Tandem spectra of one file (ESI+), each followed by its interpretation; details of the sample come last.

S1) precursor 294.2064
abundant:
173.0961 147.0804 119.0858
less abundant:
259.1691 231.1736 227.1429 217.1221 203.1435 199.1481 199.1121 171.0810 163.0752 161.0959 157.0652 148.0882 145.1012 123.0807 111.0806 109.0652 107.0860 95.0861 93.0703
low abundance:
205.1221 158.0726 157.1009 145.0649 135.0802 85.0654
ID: Fragments with one fitting formula: 123.0807 C8H11O+, 119.0858 C9H11+, 111.0806 C7H11O+, 109.0652 C7H9O+, 107.0860 C8H11+, 95.0861 C7H11+, 93.0703 C7H9+. No confident formula. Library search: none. It comes off at 3.3 min.

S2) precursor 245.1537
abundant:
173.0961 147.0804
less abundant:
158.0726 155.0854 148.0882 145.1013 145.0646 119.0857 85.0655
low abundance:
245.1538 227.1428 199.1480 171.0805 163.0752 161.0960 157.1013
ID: Fragments with one fitting formula: 145.1013 C11H13+, 119.0857 C9H11+, 85.0655 C5H9O+. No confident formula. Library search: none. It comes off at 3.3 min.

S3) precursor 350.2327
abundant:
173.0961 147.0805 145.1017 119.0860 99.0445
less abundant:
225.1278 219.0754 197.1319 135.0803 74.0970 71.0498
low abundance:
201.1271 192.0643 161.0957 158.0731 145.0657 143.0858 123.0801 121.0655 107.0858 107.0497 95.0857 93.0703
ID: Fragments with one fitting formula: 145.1017 C11H13+, 119.0860 C9H11+, 99.0445 C5H7O2+, 74.0970 C4H12N+, 71.0498 C4H7O+. No confident formula. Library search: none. It comes off at 3.3 min.

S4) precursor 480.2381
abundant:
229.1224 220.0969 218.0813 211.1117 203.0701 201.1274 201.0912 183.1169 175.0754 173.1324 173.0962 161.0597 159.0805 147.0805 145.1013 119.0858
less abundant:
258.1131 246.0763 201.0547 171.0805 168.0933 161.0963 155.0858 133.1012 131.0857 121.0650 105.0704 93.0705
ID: Fragments with one fitting formula: 173.0962 C12H13O+, 161.0963 C11H13O+, 155.0858 C12H11+, 145.1013 C11H13+, 133.1012 C10H13+, 131.0857 C10H11+, 121.0650 C8H9O+, 119.0858 C9H11+, 105.0704 C8H9+, 93.0705 C7H9+. No confident formula. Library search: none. It comes off at 3.3 min.

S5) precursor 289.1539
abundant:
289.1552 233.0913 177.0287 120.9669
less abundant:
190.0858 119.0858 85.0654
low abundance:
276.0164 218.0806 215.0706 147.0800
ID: Fragments with one fitting formula: 119.0858 C9H11+, 85.0654 C5H9O+. No confident formula. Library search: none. It comes off at 3.3 min.

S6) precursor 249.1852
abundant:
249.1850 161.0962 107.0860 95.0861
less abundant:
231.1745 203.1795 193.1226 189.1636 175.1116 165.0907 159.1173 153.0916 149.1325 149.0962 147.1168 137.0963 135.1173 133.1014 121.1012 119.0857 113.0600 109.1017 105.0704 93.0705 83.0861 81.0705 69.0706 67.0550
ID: Fragments with one fitting formula: 161.0962 C11H13O+, 159.1173 C12H15+, 153.0916 C9H13O2+, 149.1325 C11H17+, 149.0962 C10H13O+, 137.0963 C9H13O+, 135.1173 C10H15+, 133.1014 C10H13+, 121.1012 C9H13+, 119.0857 C9H11+, 113.0600 C6H9O2+, 109.1017 C8H13+, 107.0860 C8H11+, 105.0704 C8H9+, 95.0861 C7H11+, 93.0705 C7H9+, 83.0861 C6H11+, 81.0705 C6H9+, 69.0706 C5H9+. No confident formula. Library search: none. It comes off at 3.4 min.

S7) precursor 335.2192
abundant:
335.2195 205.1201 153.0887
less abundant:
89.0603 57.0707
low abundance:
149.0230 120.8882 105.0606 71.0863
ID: Fragments with one fitting formula: 89.0603 C4H9O2+. No confident formula. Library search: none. It comes off at 3.4 min.

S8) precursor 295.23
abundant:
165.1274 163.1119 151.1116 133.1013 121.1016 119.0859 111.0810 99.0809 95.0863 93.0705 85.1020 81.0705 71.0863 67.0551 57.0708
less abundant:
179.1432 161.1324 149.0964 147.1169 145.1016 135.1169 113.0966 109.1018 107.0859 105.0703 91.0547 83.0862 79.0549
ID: Fragments with one fitting formula: 95.0863 C7H11+, 93.0705 C7H9+, 91.0547 C7H7+, 83.0862 C6H11+, 81.0705 C6H9+, 79.0549 C6H7+. Often a marker: 91.0547 (benzyl or tropylium); isomers are possible. No confident formula. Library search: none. It comes off at 3.4 min.

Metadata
Species: Penicillium sp.
Mass spectrometer: Q-Exactive Plus
Preparation in this study: Q-Exactive Plus, data-dependent MS2, positive mode.
Study design: Penicillium sp. was grown on potato dextrose broth that had been depleted by solid-phase extraction, over successive generations. The design probes how depleted medium affects metabolite production.
Sample metadata: method: Q-Exactive Plus, ddMS2, positive mode; medium: potato dextrose broth, SPE-depleted
Dataset: Penicillium sp SPE DepletedMedia
